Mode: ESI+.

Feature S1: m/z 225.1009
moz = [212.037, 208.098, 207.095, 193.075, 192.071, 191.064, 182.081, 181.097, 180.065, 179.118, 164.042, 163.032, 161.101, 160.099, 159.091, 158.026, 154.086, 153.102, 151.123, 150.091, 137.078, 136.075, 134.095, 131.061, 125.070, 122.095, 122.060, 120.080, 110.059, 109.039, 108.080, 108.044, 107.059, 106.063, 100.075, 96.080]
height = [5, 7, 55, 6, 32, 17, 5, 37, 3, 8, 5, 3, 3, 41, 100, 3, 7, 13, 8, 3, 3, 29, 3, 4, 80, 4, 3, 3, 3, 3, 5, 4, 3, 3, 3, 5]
assignment = ["", "", "", "", "", "", "", "", "", "", "", "", "", "", "C10H11N2+ loss of C4H2O", "", "", "", "", "", "", "C8H10NO+ loss of C6H3N", "", "C8H7N2+ loss of C6H6O", "C6H9N2O+", "", "", "", "", "", "", "C6H6NO+", "", "", "", ""]
Tentative composition C14H13N2O+. Confidence 0.60. Retention time: 3.2 min.

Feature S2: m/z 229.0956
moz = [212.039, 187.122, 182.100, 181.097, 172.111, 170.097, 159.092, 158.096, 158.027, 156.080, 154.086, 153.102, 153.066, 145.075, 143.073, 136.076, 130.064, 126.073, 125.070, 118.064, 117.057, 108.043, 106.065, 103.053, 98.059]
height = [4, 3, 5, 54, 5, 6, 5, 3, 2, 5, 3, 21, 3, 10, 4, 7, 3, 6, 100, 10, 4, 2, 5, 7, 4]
Candidate ion formulas, none certain: C13H13N2O2+ 0.77. If C13H13N2O2+: main product ions: 170.097 C12H12N+, 159.092 C10H11N2+, 156.080 C11H10N+, 145.075 C9H9N2+, 136.076 C8H10NO+, 125.070 C6H9N2O+, 118.064 C8H8N+, 106.065 C7H8N+, 103.053 C8H7+, 98.059 C5H8NO+. Retention time: 3.3 min.

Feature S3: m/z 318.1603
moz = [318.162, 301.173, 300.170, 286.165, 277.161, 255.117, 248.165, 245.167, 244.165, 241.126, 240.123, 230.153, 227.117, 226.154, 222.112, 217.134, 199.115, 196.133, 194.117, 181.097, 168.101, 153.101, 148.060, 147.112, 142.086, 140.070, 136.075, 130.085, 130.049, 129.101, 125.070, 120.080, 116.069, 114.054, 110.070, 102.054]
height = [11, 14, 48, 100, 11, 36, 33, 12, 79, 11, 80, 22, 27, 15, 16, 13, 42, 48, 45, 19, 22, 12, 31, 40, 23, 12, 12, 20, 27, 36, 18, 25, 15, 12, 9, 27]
Small ions: 116.069 C5H10NO2+, 102.054 C4H8NO2+. Retention time: 3.3 min.

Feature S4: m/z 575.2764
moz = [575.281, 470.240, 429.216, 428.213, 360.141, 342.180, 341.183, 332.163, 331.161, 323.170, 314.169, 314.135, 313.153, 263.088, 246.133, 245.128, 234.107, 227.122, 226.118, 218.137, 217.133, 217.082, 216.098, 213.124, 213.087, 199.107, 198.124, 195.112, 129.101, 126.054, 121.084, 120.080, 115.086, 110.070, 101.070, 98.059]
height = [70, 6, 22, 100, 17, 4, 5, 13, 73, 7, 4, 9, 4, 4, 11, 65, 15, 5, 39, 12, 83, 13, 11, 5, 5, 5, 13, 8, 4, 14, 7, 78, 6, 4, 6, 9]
assignment = ["C27H39N6O8+ (precursor)", "C24H32N5O5+", "", "", "", "", "", "", "", "", "", "", "", "", "", "", "C8H16N3O5+", "", "C10H16N3O3+", "", "C13H17N2O+", "", "", "", "", "C9H15N2O3+", "C9H16N3O2+", "C10H15N2O2+", "C6H13N2O+", "C6H8NO2+", "", "", "C5H11N2O+", "", "C4H9N2O+", "C5H8NO+"]
[M+H]+ of C27H38N6O8; probably NC(=O)CCC(NC(=O)C1CCCN1C(=O)C1CCCN1C(=O)C(N)Cc1ccccc1)C(=O)NC(CO)C(=O)O or a near isomer. Confidence 0.76. Retention time: 3.3 min.
Candidates for C27H38N6O8 [M+H]+, with the chance of each: NC(=O)CCC(NC(=O)C1CCCN1C(=O)C1CCCN1C(=O)C(N)Cc1ccccc1)C(=O)NC(CO)C(=O)O 0.76 | something else 0.24

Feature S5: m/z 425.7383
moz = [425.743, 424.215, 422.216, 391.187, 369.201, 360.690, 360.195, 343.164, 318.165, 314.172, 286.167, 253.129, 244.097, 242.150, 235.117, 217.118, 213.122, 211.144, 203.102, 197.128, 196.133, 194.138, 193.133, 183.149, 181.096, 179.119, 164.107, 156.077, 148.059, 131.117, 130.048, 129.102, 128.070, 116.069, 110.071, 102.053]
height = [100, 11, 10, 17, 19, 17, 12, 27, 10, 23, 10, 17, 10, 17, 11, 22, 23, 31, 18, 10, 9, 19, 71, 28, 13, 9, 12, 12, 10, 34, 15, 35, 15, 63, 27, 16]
Small ions: 116.069 C5H10NO2+, 102.053 C4H8NO2+. Retention time: 3.3 min.

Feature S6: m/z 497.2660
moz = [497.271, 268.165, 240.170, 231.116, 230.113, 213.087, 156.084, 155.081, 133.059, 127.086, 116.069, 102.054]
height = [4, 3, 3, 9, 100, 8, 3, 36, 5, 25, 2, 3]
assignment = ["C22H37N6O7+ (precursor)", "", "", "", "C9H16N3O4+", "", "", "C7H11N2O2+", "C4H9N2O3+", "C6H11N2O+", "", ""]
Tentatively CCC(C)C(NC(=O)C1CCCN1C(=O)CN)C(=O)N1CCCC1C(=O)NC(CC(N)=O)C(=O)O or a related isomer (C22H36N6O7, [M+H]+). Class: Polypeptides. Confidence 0.52. Retention time: 3.3 min.
Candidates for C22H36N6O7 [M+H]+, with the chance of each: CCC(C)C(NC(=O)C1CCCN1C(=O)CN)C(=O)N1CCCC1C(=O)NC(CC(N)=O)C(=O)O 0.30 | CC(C)CC(NC(=O)C1CCCN1C(=O)CN)C(=O)N1CCCC1C(=O)NC(CC(N)=O)C(=O)O (in silico) 0.10 | something else 0.60

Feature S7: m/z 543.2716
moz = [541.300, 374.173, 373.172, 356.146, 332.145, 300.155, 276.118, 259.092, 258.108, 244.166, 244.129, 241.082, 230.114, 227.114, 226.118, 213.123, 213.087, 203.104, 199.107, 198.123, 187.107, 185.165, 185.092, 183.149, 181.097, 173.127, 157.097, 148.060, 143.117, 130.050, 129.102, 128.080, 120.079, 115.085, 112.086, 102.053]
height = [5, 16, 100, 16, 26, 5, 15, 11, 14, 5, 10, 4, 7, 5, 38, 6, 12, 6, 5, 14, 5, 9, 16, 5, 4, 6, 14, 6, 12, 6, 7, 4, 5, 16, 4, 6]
assignment = ["", "", "", "", "", "", "", "", "", "", "", "", "", "", "C10H16N3O3+", "C10H17N2O3+", "", "", "C9H15N2O3+", "C9H16N3O2+", "C8H15N2O3+", "C10H21N2O+", "C8H13N2O3+", "C10H19N2O+", "C9H13N2O2+", "C8H17N2O2+", "C7H13N2O2+", "", "C7H15N2O+", "C5H8NO3+", "C6H13N2O+", "C5H10N3O+", "", "C5H11N2O+", "C5H10N3+", "C4H8NO2+"]
Tentative composition C23H39N6O9+. Confidence 0.70. Retention time: 3.5 min.

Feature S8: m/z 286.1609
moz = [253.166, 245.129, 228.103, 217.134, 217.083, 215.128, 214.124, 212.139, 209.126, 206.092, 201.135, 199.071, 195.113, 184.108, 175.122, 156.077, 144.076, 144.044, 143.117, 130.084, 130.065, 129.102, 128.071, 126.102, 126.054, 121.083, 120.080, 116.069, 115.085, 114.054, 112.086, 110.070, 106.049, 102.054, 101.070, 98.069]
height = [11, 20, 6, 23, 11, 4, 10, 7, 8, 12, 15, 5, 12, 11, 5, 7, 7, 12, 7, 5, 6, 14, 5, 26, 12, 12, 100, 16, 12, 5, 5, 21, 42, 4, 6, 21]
Small ions: 116.069 C5H10NO2+, 115.085 C5H11N2O+, 106.049 C3H8NO3+, 101.070 C4H9N2O+. Retention time: 3.5 min.

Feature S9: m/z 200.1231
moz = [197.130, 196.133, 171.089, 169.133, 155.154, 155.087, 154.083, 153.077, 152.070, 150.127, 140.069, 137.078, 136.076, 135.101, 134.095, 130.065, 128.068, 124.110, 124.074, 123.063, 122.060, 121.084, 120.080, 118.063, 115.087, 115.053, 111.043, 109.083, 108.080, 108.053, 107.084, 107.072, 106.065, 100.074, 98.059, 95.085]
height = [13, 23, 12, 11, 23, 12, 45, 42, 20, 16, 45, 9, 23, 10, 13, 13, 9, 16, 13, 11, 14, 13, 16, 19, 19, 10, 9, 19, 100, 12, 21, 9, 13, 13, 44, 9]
Losses from the precursor: C2H6O to 154.083. Small ions: 121.084 C5H13O3+. Retention time: 3.5 min.

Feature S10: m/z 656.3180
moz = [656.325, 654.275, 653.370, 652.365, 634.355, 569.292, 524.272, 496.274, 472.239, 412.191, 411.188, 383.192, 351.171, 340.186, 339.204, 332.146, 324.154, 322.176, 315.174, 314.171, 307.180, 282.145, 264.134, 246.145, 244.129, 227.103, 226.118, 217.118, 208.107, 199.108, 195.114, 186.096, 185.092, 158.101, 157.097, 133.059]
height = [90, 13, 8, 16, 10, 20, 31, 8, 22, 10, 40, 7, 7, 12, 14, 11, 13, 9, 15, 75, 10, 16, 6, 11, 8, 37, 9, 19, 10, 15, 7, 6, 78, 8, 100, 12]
assignment = ["C28H46N7O11+ (precursor)", "", "", "", "", "C25H41N6O9+ loss of C3H5NO2", "C24H38N5O8+", "", "", "", "", "", "", "", "", "", "", "", "", "", "C20H23N2O+", "", "", "", "", "", "C10H16N3O3+", "", "C10H14N3O2+", "C9H15N2O3+", "C15H15+", "", "C8H13N2O3+", "", "C7H13N2O2+", "C4H9N2O3+"]
Tentatively CCC(C)C(NC(=O)C(CCC(=O)O)NC(=O)C1CCCN1C(=O)C1CCCN1C(=O)C(N)CO)C(=O)NC(CC(N)=O)C(=O)O or a related isomer (C28H45N7O11, [M+H]+). Confidence 0.51. Retention time: 3.6 min.
Candidates for C28H45N7O11 [M+H]+, with the chance of each: CCC(C)C(NC(=O)C(CCC(=O)O)NC(=O)C1CCCN1C(=O)C1CCCN1C(=O)C(N)CO)C(=O)NC(CC(N)=O)C(=O)O 0.20 | something else 0.80

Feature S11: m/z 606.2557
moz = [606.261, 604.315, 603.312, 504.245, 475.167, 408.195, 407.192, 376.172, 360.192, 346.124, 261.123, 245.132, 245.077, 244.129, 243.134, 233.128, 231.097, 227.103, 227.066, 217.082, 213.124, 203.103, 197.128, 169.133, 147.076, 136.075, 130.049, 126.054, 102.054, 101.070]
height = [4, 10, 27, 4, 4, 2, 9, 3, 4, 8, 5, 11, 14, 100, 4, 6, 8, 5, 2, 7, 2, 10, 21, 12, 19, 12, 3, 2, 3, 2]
assignment = ["C24H40N5O13+ (precursor)", "", "", "", "", "", "", "", "", "C13H20N3O8+", "", "", "", "", "", "C13H17N2O2+", "C9H15N2O5+", "", "", "C8H13N2O5+", "", "C8H15N2O4+", "C10H17N2O2+", "C9H17N2O+", "C5H11N2O3+", "C8H10NO+", "", "", "", ""]
Tentative composition C24H40N5O13+. This scan alone may not settle the call. Confidence 0.73. Retention time: 3.6 min.

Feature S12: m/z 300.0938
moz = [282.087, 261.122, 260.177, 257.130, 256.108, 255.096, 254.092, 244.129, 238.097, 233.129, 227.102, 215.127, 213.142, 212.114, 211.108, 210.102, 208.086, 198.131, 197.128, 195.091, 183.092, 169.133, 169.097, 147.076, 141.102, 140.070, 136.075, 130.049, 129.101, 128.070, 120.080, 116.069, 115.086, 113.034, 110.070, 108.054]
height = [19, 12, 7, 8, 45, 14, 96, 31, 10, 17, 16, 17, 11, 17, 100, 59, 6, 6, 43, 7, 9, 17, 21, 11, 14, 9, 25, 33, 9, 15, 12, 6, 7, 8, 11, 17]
Small ions: 116.069 C5H10NO2+, 115.086 C5H11N2O+. Candidate ion formulas, none certain: C15H14N3O4+ 0.18. Retention time: 3.6 min.

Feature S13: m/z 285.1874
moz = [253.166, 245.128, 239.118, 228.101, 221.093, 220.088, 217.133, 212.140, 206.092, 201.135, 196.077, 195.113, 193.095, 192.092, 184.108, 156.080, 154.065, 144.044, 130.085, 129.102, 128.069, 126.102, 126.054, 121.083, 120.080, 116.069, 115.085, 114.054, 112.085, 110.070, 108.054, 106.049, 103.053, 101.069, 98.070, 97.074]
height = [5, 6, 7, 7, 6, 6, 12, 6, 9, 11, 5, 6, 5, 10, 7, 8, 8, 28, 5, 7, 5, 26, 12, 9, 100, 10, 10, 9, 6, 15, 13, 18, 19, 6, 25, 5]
Small ions: 116.069 C5H10NO2+, 115.085 C5H11N2O+, 101.069 C4H9N2O+. Retention time: 3.6 min.

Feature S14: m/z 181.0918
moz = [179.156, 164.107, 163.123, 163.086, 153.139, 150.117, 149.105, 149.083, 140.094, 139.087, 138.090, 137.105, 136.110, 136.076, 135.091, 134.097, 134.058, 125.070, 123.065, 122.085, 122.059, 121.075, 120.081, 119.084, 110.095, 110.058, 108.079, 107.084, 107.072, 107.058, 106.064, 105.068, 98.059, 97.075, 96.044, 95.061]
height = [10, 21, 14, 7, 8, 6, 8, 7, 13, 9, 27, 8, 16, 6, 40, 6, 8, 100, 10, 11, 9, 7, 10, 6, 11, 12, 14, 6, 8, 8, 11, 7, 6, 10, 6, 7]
Not annotated. Retention time: 3.7 min.

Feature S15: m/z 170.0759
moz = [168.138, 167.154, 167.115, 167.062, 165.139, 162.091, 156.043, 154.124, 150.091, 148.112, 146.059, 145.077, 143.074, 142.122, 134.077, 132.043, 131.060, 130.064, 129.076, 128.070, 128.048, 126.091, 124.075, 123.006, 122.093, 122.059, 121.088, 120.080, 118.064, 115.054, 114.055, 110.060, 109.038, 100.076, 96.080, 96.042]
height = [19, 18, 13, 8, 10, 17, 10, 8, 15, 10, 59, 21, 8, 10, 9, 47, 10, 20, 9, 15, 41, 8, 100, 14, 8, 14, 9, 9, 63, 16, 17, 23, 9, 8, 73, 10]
Unknown. Retention time: 3.7 min.

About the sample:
Species: Photorhabdus or Xenorhabdus
Instrument: impact
Study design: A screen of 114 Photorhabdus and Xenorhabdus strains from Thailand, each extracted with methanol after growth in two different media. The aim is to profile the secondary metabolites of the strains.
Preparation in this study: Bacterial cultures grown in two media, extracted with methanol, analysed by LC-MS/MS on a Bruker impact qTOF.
Material: bacterial culture extract
Method: Bruker impact qTOF LC-MS/MS
Extract: methanol
Project: PhotoXeno Thai screen
MassIVE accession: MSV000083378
